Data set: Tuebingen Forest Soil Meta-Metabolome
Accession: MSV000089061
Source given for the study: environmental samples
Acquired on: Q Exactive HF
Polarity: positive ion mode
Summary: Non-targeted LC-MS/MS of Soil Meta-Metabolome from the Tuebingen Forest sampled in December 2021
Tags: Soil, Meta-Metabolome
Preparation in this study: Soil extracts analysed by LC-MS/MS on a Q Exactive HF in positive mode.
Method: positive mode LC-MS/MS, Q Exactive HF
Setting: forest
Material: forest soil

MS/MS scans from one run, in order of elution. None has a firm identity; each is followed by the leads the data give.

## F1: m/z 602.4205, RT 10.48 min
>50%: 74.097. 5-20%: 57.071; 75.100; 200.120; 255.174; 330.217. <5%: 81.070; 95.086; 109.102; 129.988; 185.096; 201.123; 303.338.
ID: Formula candidates: C39H56NO4+, score 0.54. Assuming C39H56NO4+: fragment formulas: 255.174 C18H23O+, 74.097 C4H12N+, 57.071 C4H9+. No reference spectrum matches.

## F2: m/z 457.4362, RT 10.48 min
>50%: 74.097 [C4H12N+]. 5-20%: 57.071 [C4H9+]. <5%: 75.100; 216.839.
ID: Ion formula probably C27H57N2O3+. This scan alone may not settle the call. Confidence 0.69.

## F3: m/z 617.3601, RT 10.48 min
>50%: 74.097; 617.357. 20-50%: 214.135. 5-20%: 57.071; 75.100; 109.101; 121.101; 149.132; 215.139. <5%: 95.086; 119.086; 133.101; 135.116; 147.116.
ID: By mass alone: 109.101 C8H13+, 74.097 C4H12N+. No confident formula. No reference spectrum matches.

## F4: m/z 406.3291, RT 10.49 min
>50%: 74.097 [C4H12N+]. 20-50%: 89.060; 133.086. 5-20%: 57.070 [C4H9+]; 195.123; 360.323; 406.326 [C23H45NNaO3+ (precursor)]. <5%: 75.100; 107.086; 151.097; 177.113; 303.313; 303.349; 361.327.
ID: Ion formula probably C23H45NNaO3+. Confidence 0.53.

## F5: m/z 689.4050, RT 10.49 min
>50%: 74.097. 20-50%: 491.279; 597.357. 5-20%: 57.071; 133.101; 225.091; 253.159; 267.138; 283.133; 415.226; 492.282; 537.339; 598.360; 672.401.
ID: By mass alone: 74.097 C4H12N+. No confident formula. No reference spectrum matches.

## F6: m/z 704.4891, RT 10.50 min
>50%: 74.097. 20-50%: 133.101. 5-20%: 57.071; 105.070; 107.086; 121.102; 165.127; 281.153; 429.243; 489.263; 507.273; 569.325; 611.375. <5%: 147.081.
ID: By mass alone: 165.127 C11H17O+, 107.086 C8H11+, 105.070 C8H9+, 74.097 C4H12N+. No confident formula. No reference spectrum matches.

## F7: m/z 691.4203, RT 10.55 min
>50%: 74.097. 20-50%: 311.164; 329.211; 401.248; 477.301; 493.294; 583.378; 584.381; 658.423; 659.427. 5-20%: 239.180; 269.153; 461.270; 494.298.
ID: By mass alone: 74.097 C4H12N+. No confident formula. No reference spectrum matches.

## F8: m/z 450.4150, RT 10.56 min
>50%: 74.097; 89.060. 20-50%: 57.071 [C4H9+]; 133.086. 5-20%: 71.086 [C5H11+]; 85.102 [C6H13+]; 87.045 [C4H7O2+]; 239.149. <5%: 75.100; 90.064; 151.097; 177.112; 303.336.
ID: Ion formula probably C25H56NO5+. Confidence 0.66.

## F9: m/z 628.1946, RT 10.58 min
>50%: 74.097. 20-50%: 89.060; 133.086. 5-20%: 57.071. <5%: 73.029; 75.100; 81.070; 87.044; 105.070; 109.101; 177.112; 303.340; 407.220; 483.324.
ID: Reads as siloxane background ion. This scan alone may not settle the call. Confidence 0.93.

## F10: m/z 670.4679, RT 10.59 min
>50%: 74.097 [C4H12N+]. 20-50%: 89.060. 5-20%: 57.071 [C4H9+]; 133.086; 349.181 [C23H25O3+]; 489.266; 491.278; 531.308. <5%: 75.100; 107.086 [C8H11+]; 121.101; 303.327; 431.259; 613.387.
ID: Ion formula probably C40H64NO7+. This ion alone may not settle the call. Confidence 0.75.

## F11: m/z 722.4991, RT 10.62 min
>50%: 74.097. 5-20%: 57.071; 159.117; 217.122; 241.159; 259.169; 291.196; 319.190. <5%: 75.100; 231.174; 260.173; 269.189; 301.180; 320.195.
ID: By mass alone: 159.117 C12H15+, 74.097 C4H12N+. No confident formula. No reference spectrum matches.

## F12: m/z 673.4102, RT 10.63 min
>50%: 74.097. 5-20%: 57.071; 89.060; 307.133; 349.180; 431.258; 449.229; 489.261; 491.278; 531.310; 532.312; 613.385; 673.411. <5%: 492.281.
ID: By mass alone: 89.060 C4H9O2+, 74.097 C4H12N+. No confident formula. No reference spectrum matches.

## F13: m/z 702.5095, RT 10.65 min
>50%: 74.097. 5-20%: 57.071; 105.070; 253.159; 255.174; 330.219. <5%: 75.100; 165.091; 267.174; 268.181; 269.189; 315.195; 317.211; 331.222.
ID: By mass alone: 105.070 C8H9+, 74.097 C4H12N+. No confident formula. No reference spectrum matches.

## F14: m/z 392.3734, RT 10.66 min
>50%: 74.097; 89.060. 20-50%: 57.071 [C4H9+]; 133.086; 195.123. 5-20%: 69.070 [C5H9+]; 71.086 [C5H11+]; 85.102 [C6H13+]; 107.071 [C4H11O3+]; 129.987; 151.097 [C6H15O4+]; 303.333. <5%: 59.050 [C3H7O+]; 251.128.
ID: Ion formula probably C22H50NO4+. Class: Organooxygen compounds. Confidence 0.89.

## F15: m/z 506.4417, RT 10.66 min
>50%: 74.097. 20-50%: 57.071 [C4H9+]; 89.060. 5-20%: 69.071 [C5H9+]; 71.086 [C5H11+]; 83.086 [C6H11+]; 85.102 [C6H13+]; 87.045 [C4H7O2+]; 97.101 [C7H13+]; 129.988; 133.086. <5%: 55.055 [C4H7+]; 95.086; 111.117 [C8H15+].
ID: Ion formula probably C28H60NO6+. Confidence 0.84.

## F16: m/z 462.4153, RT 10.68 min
>50%: 74.097. 5-20%: 57.071 [C4H9+]; 89.060; 133.086; 217.257; 285.184. <5%: 71.086; 81.070; 85.102; 197.133; 239.180; 267.174; 303.327; 395.216.
ID: Ion formula probably C26H56NO5+. Confidence 0.78.

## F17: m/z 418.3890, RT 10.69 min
>50%: 74.097. 20-50%: 89.060. 5-20%: 57.071 [C4H9+]; 69.071 [C5H9+]; 71.086 [C5H11+]; 80.948; 83.086 [C6H11+]; 90.977; 133.086; 151.096 [C6H15O4+]; 303.316; 303.349. <5%: 75.100; 97.102 [C7H13+].
ID: Ion formula probably C24H52NO4+. Confidence 0.61.

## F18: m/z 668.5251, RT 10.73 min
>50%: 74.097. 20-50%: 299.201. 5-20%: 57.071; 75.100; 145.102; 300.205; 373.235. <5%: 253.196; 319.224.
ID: By mass alone: 145.102 C11H13+, 74.097 C4H12N+. No confident formula. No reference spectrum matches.

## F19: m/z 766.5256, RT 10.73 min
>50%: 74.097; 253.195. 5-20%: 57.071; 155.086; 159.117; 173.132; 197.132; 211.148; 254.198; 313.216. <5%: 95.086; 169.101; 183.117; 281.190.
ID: By mass alone: 173.132 C13H17+, 159.117 C12H15+, 155.086 C12H11+, 74.097 C4H12N+. No confident formula. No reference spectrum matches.

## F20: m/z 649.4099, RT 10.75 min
>50%: 241.159 [C17H21O+]; 319.190 [C19H27O4+]; 649.410 [C40H57O7+ (precursor)]. 20-50%: 74.097; 123.117 [C9H15+]; 213.164 [C16H21+]; 259.169 [C17H23O2+]; 320.195; 329.211 [C21H29O3+]. 5-20%: 151.075 [C9H11O2+]; 159.117 [C12H15+]; 161.096 [C11H13O+]; 305.175 [C18H25O4+]; 631.400 [C40H55O6+].
ID: Ion formula probably C40H57O7+. Confidence 0.60.

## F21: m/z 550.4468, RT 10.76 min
>50%: 74.097 [C4H12N+]. 5-20%: 57.071 [C4H9+]. <5%: 75.100.
ID: Ion formula probably C33H60NO5+. Confidence 0.51.

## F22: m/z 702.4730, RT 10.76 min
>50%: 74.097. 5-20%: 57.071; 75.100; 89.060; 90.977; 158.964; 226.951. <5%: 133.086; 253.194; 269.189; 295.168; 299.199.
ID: By mass alone: 89.060 C4H9O2+, 74.097 C4H12N+. No confident formula. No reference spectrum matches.

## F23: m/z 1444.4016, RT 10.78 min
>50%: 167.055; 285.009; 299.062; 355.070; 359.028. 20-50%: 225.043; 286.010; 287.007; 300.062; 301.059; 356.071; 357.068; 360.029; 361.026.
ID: Reads as siloxane background ion. Confidence 0.95.

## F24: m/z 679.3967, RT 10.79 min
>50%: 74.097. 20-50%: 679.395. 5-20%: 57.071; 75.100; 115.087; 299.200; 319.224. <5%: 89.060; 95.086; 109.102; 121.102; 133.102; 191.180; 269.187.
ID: Composition C42H56NaO6+; not identified further. This ion alone may not settle the call. Much of the strong signal is not assigned to this ion.

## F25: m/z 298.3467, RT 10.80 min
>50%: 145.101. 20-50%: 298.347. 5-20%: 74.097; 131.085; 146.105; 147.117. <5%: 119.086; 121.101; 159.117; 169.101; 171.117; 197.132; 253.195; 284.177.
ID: Composition C20H44N+; not identified further.

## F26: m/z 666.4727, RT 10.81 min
>50%: 299.200 [C20H27O2+]; 319.224. 20-50%: 74.097 [C4H12N+]; 300.204. 5-20%: 57.071 [C4H9+]; 145.101 [C11H13+]. <5%: 95.086; 109.102; 121.101; 253.196; 279.232; 280.236; 301.209; 373.236.
ID: Ion formula probably C41H64NO6+. Confidence 0.51.

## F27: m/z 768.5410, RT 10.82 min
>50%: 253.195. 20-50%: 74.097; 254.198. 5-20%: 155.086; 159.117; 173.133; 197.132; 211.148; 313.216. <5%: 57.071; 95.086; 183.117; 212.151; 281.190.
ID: By mass alone: 173.133 C13H17+, 159.117 C12H15+, 155.086 C12H11+, 74.097 C4H12N+. No confident formula. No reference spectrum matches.

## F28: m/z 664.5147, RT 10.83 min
>50%: 74.097 [C4H12N+]; 273.221 [C19H29O+]; 279.232 [C18H31O2+]; 299.200 [C20H27O2+]. 20-50%: 57.071 [C4H9+]; 67.055 [C5H7+]; 81.070 [C6H9+]; 95.086 [C7H11+]; 109.102 [C8H13+]; 123.117 [C9H15+]; 169.122 [C10H17O2+]; 280.236. 5-20%: 135.117 [C10H15+]; 291.231.
ID: Ion formula probably C39H70NO7+. This ion alone may not settle the call. Confidence 0.90.

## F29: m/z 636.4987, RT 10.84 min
>50%: 74.097. 5-20%: 57.071 [C4H9+]; 217.903; 253.195 [C19H25+]. <5%: 75.100; 254.199; 313.215; 341.173; 397.236.
ID: Ion formula probably C41H66NO4+. Confidence 0.51.
